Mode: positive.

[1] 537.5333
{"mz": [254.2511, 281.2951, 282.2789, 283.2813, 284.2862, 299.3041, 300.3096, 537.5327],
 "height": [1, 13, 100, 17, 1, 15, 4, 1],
 "ann": ["", "C18H37N2+", "C18H36NO+", "", "", "C18H39N2O+", "", "C34H69N2O2+ (precursor)"]}
ID: [M+H]+ of C34H68N2O2; a weak lead is N-[2-(hexadecanoylamino)ethyl]hexadecanamide, CCCCCCCCCCCCCCCC(=O)NCCNC(=O)CCCCCCCCCCCCCCC or something close to it. Likely class: Fatty Acyls. Confidence 0.68. Observed at 10.5 min.
Ranked candidates for C34H68N2O2 [M+H]+: N-[2-(hexadecanoylamino)ethyl]hexadecanamide, CCCCCCCCCCCCCCCC(=O)NCCNC(=O)CCCCCCCCCCCCCCC 68%; something else 32%

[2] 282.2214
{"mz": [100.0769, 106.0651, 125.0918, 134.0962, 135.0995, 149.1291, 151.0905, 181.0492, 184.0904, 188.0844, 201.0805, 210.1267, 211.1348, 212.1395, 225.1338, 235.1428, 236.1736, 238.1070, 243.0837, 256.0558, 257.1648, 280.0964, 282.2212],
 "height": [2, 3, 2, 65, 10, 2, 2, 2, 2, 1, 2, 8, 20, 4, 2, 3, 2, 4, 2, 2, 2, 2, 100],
 "ann": ["", "C7H8N+", "", "C9H12N+", "", "", "", "", "", "", "", "C15H16N+", "C15H17N+•", "", "", "", "", "", "", "", "", "", "C20H28N+ (precursor)"]}
ID: Ion C20H28N+, likely [M+H]+ of C20H27N; structure open. A better scan would help confirm this. Confidence 0.81. Observed at 9.9 min.
Ranked candidates for C20H27N [M+H]+: N-phenyl-4-(2,4,4-trimethylpentan-2-yl)aniline, CC(C)(C)CC(C)(C)c1ccc(Nc2ccccc2)cc1 17%; DBDPA, CC(C)(C)c1ccc(Nc2ccc(C(C)(C)C)cc2)cc1 13%; N-butan-2-yl-2,4,6-trimethyl-N-(4-methylphenyl)aniline, CCC(C)N(c1ccc(C)cc1)c1c(C)cc(C)cc1C 4%; something else 66%

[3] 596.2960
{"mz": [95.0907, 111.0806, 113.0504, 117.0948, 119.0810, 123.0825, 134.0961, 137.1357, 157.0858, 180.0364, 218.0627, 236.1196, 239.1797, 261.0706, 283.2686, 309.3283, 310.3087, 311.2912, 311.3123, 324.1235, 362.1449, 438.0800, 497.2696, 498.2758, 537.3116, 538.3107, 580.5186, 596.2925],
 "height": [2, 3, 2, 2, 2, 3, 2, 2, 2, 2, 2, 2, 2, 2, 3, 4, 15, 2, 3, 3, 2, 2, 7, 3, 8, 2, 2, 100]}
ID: By mass alone: 157.0858 C8H13O3+, 134.0961 C9H12N+, 119.0810 C4H11N2O2+, 111.0806 C7H11O+. Observed at 10.3 min.

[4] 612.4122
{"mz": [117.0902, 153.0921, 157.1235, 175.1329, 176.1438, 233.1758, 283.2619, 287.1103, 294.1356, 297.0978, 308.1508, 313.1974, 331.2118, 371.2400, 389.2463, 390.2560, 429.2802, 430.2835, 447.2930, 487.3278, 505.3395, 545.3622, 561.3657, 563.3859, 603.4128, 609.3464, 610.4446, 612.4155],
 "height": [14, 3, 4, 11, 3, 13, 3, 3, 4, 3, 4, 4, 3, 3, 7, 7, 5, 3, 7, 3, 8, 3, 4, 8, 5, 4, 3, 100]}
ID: Not annotated. Observed at 9.9 min.

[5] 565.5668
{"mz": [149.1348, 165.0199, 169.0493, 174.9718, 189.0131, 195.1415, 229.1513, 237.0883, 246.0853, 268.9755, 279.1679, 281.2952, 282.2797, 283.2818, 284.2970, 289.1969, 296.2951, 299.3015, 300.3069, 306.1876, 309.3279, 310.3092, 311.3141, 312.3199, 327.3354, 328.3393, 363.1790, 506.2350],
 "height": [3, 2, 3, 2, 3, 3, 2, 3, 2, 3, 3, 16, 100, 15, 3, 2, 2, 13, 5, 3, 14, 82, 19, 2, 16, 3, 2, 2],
 "ann": ["", "", "", "", "", "", "", "", "", "", "", "C18H37N2+", "C18H36NO+", "", "", "", "", "", "", "", "", "C20H40NO+", "", "", "C20H43N2O+", "", "", ""]}
ID: [M+H]+ of C36H72N2O2; probably N-[2-(hexadecanoylamino)ethyl]octadecanamide, CCCCCCCCCCCCCCCCCC(=O)NCCNC(=O)CCCCCCCCCCCCCCC or a near isomer. Likely class: Fatty Acyls. A better scan would help confirm this. Confidence 0.73. Observed at 9.6 min.
Ranked candidates for C36H72N2O2 [M+H]+: N-[2-(hexadecanoylamino)ethyl]octadecanamide, CCCCCCCCCCCCCCCCCC(=O)NCCNC(=O)CCCCCCCCCCCCCCC 73%; something else 27%

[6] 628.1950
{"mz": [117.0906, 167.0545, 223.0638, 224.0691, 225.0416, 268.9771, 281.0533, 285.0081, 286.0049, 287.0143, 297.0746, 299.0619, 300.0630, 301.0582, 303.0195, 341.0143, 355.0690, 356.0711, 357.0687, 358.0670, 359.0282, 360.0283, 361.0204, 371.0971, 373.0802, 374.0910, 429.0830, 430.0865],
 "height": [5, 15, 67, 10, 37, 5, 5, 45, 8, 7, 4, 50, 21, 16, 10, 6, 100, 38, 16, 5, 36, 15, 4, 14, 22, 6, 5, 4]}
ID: Likely siloxane background ion. Confidence 0.95. Observed at 10.1 min.

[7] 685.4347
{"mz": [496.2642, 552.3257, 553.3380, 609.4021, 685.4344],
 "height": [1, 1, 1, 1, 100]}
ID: Tentative composition C42H63NaO4P+. Another ion of the same compound would help confirm this. Observed at 9.8 min.

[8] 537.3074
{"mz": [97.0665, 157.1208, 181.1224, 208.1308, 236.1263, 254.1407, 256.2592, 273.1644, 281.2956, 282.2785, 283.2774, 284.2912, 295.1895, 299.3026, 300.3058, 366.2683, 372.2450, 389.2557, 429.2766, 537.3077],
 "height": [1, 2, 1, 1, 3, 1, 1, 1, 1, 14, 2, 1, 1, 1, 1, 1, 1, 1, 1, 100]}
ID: Tentative composition C31H47NaO4P+. Another ion of the same compound would help confirm this. Observed at 10.2 min.

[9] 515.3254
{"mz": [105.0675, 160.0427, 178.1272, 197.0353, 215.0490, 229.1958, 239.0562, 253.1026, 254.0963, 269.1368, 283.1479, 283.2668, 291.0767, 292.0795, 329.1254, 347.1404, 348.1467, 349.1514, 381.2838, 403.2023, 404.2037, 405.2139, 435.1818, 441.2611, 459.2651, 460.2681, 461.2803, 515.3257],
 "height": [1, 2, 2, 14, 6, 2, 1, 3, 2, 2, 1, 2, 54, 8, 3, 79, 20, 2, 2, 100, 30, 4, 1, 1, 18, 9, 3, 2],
 "ann": ["", "", "", "C9H10O3P+", "", "", "", "", "", "", "", "", "C15H16O4P+", "", "", "C19H24O4P+", "", "", "", "C23H32O4P+", "", "", "", "", "C27H40O4P+", "", "", "C31H48O4P+ (precursor)"]}
ID: Ion C31H48O4P+, likely [M+H]+ of C31H47O4P; structure open. Confidence 0.89. Observed at 10.3 min.
Ranked candidates for C31H47O4P [M+H]+: CC(=O)CP(=O)(Oc1ccc(C(C)(C)C)cc1C(C)(C)C)Oc1ccc(C(C)(C)C)cc1C(C)(C)C (in silico) 6%; CC(C)(C)c1cc2c(c(C(C)(C)C)c1)OP(=O)(O)Oc1c(cc(C(C)(C)C)cc1C(C)(C)C)CCC2 6%; something else 88%

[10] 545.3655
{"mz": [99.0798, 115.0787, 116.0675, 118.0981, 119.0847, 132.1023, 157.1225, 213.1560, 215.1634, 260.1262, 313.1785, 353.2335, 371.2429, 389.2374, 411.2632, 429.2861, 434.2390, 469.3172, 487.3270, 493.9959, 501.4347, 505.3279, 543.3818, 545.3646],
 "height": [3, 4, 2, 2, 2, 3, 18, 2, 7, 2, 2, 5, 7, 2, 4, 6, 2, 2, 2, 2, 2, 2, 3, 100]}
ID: Tentative composition C27H54NaO9+. Another ion of the same compound would help confirm this. Observed at 10.2 min.

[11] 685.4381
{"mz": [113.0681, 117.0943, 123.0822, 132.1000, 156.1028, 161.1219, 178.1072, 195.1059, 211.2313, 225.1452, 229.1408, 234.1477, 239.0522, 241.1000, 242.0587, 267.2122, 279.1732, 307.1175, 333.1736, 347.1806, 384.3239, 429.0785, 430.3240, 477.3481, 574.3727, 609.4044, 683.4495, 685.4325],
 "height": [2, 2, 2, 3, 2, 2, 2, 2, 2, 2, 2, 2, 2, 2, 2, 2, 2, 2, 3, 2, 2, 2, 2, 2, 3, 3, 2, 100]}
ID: Tentative composition C42H63NaO4P+. Another ion of the same compound would help confirm this. Observed at 10.4 min.

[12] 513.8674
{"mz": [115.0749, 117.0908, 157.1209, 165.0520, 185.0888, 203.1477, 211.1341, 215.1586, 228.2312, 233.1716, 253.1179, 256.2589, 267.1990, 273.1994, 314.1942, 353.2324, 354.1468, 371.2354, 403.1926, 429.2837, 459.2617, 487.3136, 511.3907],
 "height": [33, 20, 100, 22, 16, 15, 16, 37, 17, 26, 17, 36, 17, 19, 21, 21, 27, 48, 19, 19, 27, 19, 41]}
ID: By mass alone: 117.0908 C6H13O2+, 115.0749 C6H11O2+. Observed at 10.0 min.

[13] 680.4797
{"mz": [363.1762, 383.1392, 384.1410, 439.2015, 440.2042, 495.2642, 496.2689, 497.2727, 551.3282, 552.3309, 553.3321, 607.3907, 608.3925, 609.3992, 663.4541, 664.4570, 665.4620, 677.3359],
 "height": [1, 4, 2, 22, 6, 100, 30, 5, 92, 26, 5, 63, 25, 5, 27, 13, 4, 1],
 "ann": ["", "C22H24O4P+", "", "C26H32O4P+", "", "C30H40O4P+", "", "", "C34H48O4P+", "", "", "C38H56O4P+", "", "", "C42H64O4P+", "", "", ""]}
ID: [M+NH4]+ of C42H63O4P, probably Tris(2,4-di-tert-butylphenyl)phosphate, CC(C)(C)c1ccc(OP(=O)(Oc2ccc(C(C)(C)C)cc2C(C)(C)C)Oc2ccc(C(C)(C)C)cc2C(C)(C)C)c(C(C)(C)C)c1. Likely class: Organic phosphoric acids and derivatives. Confidence 0.80. Observed at 9.8 min.
Ranked candidates for C42H63O4P [M+NH4]+: Tris(2,4-di-tert-butylphenyl)phosphate, CC(C)(C)c1ccc(OP(=O)(Oc2ccc(C(C)(C)C)cc2C(C)(C)C)Oc2ccc(C(C)(C)C)cc2C(C)(C)C)c(C(C)(C)C)c1 80%; something else 20%

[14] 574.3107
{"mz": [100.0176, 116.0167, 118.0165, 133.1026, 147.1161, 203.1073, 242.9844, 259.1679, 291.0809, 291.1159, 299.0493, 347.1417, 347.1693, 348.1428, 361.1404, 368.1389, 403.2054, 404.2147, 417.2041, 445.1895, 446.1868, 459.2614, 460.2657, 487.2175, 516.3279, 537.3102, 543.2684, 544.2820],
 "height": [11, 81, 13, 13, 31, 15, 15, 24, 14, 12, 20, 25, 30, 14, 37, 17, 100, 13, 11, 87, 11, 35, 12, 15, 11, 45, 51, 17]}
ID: Mass differences fit CH5N to 543.2684. By mass alone: 147.1161 C11H15+. Observed at 10.3 min.

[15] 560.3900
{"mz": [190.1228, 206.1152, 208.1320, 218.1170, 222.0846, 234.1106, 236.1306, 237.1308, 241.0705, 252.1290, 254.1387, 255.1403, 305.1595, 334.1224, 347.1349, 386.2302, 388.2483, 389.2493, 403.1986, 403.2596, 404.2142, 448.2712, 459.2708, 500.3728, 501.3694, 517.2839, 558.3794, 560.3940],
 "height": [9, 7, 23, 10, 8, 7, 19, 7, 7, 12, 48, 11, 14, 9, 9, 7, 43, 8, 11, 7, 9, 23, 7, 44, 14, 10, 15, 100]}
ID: Tentative composition C31H55NNaO6+. A better scan would help confirm this. Observed at 10.3 min.

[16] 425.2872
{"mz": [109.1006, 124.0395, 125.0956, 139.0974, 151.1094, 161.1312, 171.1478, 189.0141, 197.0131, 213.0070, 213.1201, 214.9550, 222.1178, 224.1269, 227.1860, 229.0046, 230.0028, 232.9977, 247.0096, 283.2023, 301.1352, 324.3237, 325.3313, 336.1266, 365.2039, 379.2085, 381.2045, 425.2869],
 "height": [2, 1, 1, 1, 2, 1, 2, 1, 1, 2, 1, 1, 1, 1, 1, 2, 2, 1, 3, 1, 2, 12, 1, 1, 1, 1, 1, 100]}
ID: By mass alone: 139.0974 C6H11N4+, 125.0956 C8H13O+, 124.0395 C6H6NO2+, 109.1006 C8H13+. Observed at 9.6 min.

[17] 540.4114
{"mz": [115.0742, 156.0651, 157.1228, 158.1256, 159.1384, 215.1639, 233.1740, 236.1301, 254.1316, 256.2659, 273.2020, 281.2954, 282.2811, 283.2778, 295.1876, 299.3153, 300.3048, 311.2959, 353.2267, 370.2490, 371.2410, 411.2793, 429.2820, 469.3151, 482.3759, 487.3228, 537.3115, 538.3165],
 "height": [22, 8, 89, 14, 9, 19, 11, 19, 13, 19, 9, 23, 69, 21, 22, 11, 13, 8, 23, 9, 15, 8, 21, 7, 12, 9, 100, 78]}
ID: Tentative composition C27H58NO9+. A better scan would help confirm this. Observed at 10.2 min.

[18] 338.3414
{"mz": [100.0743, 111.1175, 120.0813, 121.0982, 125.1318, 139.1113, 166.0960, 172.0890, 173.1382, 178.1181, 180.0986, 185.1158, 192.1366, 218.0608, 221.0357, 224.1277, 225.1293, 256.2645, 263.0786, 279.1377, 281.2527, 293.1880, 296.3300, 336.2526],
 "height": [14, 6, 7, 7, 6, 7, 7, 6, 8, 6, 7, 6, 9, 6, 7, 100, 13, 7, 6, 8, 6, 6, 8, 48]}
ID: By mass alone: 139.1113 C9H15O+, 125.1318 C9H17+. Observed at 10.1 min.

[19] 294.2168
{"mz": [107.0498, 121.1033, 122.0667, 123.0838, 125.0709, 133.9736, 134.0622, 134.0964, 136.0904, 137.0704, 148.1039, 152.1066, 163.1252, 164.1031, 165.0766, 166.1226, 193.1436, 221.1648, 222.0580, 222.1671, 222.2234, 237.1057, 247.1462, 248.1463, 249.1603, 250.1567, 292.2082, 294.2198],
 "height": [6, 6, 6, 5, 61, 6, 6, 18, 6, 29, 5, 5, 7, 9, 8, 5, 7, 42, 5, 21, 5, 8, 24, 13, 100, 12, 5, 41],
 "ann": ["C7H7O+", "", "", "", "C6H9N2O+", "", "", "C9H12N+", "", "C7H9N2O+", "", "C9H14NO+", "", "", "", "C10H16NO+", "", "C13H21N2O+", "", "", "", "", "", "", "C14H21N2O2+", "", "", "C16H28N3O2+ (precursor)"]}
ID: Tentative composition C16H28N3O2+. A better scan would help confirm this. Confidence 0.66. Observed at 10.6 min.

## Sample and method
MS platform: maXis
Study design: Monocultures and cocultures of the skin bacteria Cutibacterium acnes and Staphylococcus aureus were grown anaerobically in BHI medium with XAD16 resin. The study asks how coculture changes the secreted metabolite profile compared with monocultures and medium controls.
Extract: methanol-water (4:1)
Medium: BHI with XAD16
Method: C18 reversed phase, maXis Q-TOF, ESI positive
Run type: medium control
Study: C.acnes and S.aureus BHI coculture Pre XAD
